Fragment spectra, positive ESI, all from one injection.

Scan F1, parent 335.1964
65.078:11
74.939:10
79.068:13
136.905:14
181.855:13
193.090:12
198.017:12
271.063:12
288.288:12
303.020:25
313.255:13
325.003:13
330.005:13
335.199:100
Ion formula C18H27N2O4+; adduct and structure open. A better scan would help confirm this. RT = 6.3 min

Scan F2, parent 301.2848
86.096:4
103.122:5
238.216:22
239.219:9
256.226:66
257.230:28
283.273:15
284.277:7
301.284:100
C17H37N2O2+; most likely C17H36N2O2 as [M+H]+. No structure assigned. Estimated probability 0.87. RT = 6.7 min.
Annotated peaks: 301.284 C17H37N2O2+ (precursor); 283.273 C17H35N2O+ loss of H2O; 256.226 C15H30NO2+ loss of C2H7N; 238.216 C15H28NO+ loss of C2H9NO; 103.122 C5H15N2+; 86.096 C5H12N+

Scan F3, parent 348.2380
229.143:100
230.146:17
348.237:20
Ion formula probably C17H34NO6+. Estimated probability 0.67. RT = 5.4 min.
Annotated peaks: 348.237 C17H34NO6+ (precursor); 229.143 C12H21O4+

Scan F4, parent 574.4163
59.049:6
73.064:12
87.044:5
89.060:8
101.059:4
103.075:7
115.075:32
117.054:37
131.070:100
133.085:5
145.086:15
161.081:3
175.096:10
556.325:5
C27H60NO11+; most likely C27H56O11 as [M+NH4]+. No structure assigned. Estimated probability 0.82. RT = 6.5 min.
Annotated peaks: 175.096 C8H15O4+; 145.086 C7H13O3+; 133.085 C6H13O3+; 131.070 C6H11O3+; 117.054 C5H9O3+; 115.075 C6H11O2+; 103.075 C5H11O2+; 101.059 C5H9O2+; 89.060 C4H9O2+; 87.044 C4H7O2+; 73.064 C4H9O+; 59.049 C3H7O+

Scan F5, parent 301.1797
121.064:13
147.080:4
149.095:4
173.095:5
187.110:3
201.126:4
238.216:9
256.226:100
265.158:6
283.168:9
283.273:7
C19H25O3+; most likely C19H24O3 as [M+H]+. No structure assigned. RT = 5.6 min

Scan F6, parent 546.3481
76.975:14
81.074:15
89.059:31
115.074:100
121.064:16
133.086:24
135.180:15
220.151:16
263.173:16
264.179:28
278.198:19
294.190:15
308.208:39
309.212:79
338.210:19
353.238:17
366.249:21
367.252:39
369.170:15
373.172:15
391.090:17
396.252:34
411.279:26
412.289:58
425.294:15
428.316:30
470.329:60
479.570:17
Ion formula C24H52NO12+; adduct and structure open. A better scan would help confirm this. RT = 5.7 min

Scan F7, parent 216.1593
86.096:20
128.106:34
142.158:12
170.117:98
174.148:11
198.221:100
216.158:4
Ion formula C11H22NO3+; adduct and structure open. Likely class: Carboxylic acids and derivatives. Estimated probability 0.99. RT = 6.1 min.
Annotated peaks: 216.158 C11H22NO3+ (precursor); 174.148 C9H20NO2+ loss of C2H2O; 170.117 C9H16NO2+ loss of C2H6O; 142.158 C9H20N+ loss of C2H2O3; 128.106 C7H14NO+ loss of C4H8O2; 86.096 C5H12N+

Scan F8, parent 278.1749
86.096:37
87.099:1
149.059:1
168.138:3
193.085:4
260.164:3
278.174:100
[M+H]+ of C16H23NO3, probably O=C(CCCCc1ccc(O)c(O)c1)N1CCCCC1. Likely class: Piperidines. Estimated probability 0.80. RT = 6.1 min.
Structure candidates for C16H23NO3 [M+H]+, most likely first: O=C(CCCCc1ccc(O)c(O)c1)N1CCCCC1: 80%; something else: 20%
Annotated peaks: 278.174 C16H24NO3+ (precursor); 260.164 C16H22NO2+ loss of H2O; 193.085 C11H13O3+ loss of C5H11N; 168.138 C10H18NO+; 86.096 C5H12N+

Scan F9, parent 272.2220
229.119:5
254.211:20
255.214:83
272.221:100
Ion formula C15H30NO3+; adduct and structure open. RT = 5.4 min

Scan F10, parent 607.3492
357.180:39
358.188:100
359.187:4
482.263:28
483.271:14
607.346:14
Ion formula probably C34H47N4O6+. Estimated probability 0.69. RT = 7.0 min.
Structure candidates for C34H46N4O6 [M+H]+, most likely first: CCC1=C(C)C(Cc2[nH]c(C=C3N=C(CC4NC(=O)C(C)C4CC)C(C)=C3CCC(=O)O)c(CCC(=O)OC)c2C)NC1=O (in silico): 14%; CCC1=C(C)C(Cc2[nH]c(C=C3N=C(CC4NC(=O)C(C)C4CC)C(C)=C3CCC(=O)OC)c(CCC(=O)O)c2C)NC1=O (in silico): 3%; something else: 83%
Annotated peaks: 607.346 C34H47N4O6+ (precursor); 483.271 C29H39O6+; 482.263 C27H36N3O5+; 358.188 C20H26N2O4+•; 357.180 C20H25N2O4+

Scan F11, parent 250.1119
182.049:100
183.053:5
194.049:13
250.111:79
[M+H]+ of C11H15N5S; best candidate, uncertain: N-(3-methylbut-2-enyl)-2-methylsulfanyl-7H-purin-6-amine, CSc1nc(NCC=C(C)C)c2[nH]cnc2n1. Estimated probability 0.62. RT = 6.6 min.
Structure candidates for C11H15N5S [M+H]+, most likely first: N-(3-methylbut-2-enyl)-2-methylsulfanyl-7H-purin-6-amine, CSc1nc(NCC=C(C)C)c2[nH]cnc2n1: 62%; something else: 38%
Annotated peaks: 250.111 C11H16N5S+ (precursor); 194.049 C7H8N5S+ loss of C4H8; 182.049 C6H8N5S+ loss of C5H8

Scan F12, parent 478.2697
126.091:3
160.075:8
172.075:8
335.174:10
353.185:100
C28H36N3O4+; most likely C28H35N3O4 as [M+H]+. No structure assigned. Estimated probability 0.82. RT = 6.8 min.
Annotated peaks: 353.185 C21H25N2O3+; 335.174 C21H23N2O2+; 172.075 C11H10NO+; 160.075 C10H10NO+

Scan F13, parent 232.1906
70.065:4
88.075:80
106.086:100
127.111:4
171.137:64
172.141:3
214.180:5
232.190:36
[M+H]+ of C12H25NO3, probably N,N-bis(2-hydroxyethyl)octanamide, CCCCCCCC(=O)N(CCO)CCO. Likely class: Fatty Acyls. Estimated probability 0.78. RT = 5.7 min.
Structure candidates for C12H25NO3 [M+H]+, most likely first: N,N-bis(2-hydroxyethyl)octanamide, CCCCCCCC(=O)N(CCO)CCO: 78%; something else: 22%
Annotated peaks: 232.190 C12H26NO3+ (precursor); 214.180 C12H24NO2+ loss of H2O; 171.137 C10H19O2+ loss of C2H7NO; 106.086 C4H12NO2+; 88.075 C4H10NO+; 70.065 C4H8N+

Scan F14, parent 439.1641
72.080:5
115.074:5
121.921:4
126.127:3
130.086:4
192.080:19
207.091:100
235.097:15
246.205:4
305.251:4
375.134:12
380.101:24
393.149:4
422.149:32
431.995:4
C22H24ClN6O2+; most likely C22H23ClN6O2 as [M+H]+. No structure assigned. Estimated probability 0.88. RT = 5.4 min.
Structure candidates for C22H23ClN6O2 [M+H]+, most likely first: CCCC(O)c1nc(Cl)c(CO)n1Cc1ccc(-c2ccccc2-c2nn[nH]n2)cc1: 18%; CC(O)CCc1nc(Cl)c(CO)n1Cc1ccc(-c2ccccc2-c2nn[nH]n2)cc1: 13%; CCCCc1nc(Cl)c(C(O)O)n1Cc1ccc(-c2ccccc2-c2nn[nH]n2)cc1: 6%; something else: 63%
Annotated peaks: 380.101 C20H17ClN4O2+•; 235.097 C14H11N4+; 207.091 C14H11N2+; 192.080 C14H10N+; 115.074 C6H11O2+; 72.080 C4H10N+

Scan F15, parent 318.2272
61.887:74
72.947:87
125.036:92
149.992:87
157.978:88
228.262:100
Ion formula C16H32NO5+; adduct and structure open. A better scan would help confirm this. RT = 5.5 min

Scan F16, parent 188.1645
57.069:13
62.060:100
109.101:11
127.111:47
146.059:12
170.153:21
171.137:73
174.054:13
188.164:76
[M+H]+ of C10H21NO2; best candidate, uncertain: NAE 8:0, CCCCCCCC(=O)NCCO. Estimated probability 0.53. RT = 5.7 min.
Structure candidates for C10H21NO2 [M+H]+, most likely first: NAE 8:0, CCCCCCCC(=O)NCCO: 53%; 2-aminoethyl octanoate, CCCCCCCC(=O)OCCN (in silico): 3%; something else: 44%
Annotated peaks: 188.164 C10H22NO2+ (precursor); 171.137 C10H19O2+ loss of NH3; 170.153 C10H20NO+ loss of H2O; 127.111 C8H15O+ loss of C2H7NO; 109.101 C8H13+ loss of C2H9NO2; 62.060 C2H8NO+; 57.069 C4H9+

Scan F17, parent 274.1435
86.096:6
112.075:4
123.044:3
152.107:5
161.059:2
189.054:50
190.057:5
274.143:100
[M+H]+ of C16H19NO3; best candidate, uncertain: O=C(C=CC=Cc1ccc(O)c(O)c1)N1CCCCC1. Estimated probability 0.66. RT = 6.0 min.
Structure candidates for C16H19NO3 [M+H]+, most likely first: O=C(C=CC=Cc1ccc(O)c(O)c1)N1CCCCC1: 66%; something else: 34%
Annotated peaks: 274.143 C16H20NO3+ (precursor); 189.054 C11H9O3+ loss of C5H11N; 161.059 C10H9O2+; 152.107 C9H14NO+; 123.044 C7H7O2+; 112.075 C6H10NO+; 86.096 C5H12N+

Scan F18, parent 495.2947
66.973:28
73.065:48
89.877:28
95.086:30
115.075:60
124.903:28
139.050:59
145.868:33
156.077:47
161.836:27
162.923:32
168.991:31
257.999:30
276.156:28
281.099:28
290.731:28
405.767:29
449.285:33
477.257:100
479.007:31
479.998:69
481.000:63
Ion formula probably C27H43O8+. A better scan would help confirm this. RT = 6.6 min

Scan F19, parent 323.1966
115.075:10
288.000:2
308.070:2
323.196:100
Ion formula C17H27N2O4+; adduct and structure open. A better scan would help confirm this. Estimated probability 0.94. RT = 5.1 min.
Annotated peaks: 323.196 C17H27N2O4+ (precursor); 115.075 C6H11O2+

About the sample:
Source given for the study: environmental samples
Instrument: LTQ Orbitrap Elite
Preparation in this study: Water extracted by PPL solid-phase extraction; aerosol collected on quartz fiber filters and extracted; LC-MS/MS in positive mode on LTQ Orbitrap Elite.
Sample metadata: latitude and longitude as deposited: 32.55 N, 117.08 W; method: LC-MS/MS positive mode, LTQ Orbitrap Elite; material: seawater or river water; setting: river water (Tijuana River); extract: PPL solid-phase extraction; site: Tijuana River
Dataset: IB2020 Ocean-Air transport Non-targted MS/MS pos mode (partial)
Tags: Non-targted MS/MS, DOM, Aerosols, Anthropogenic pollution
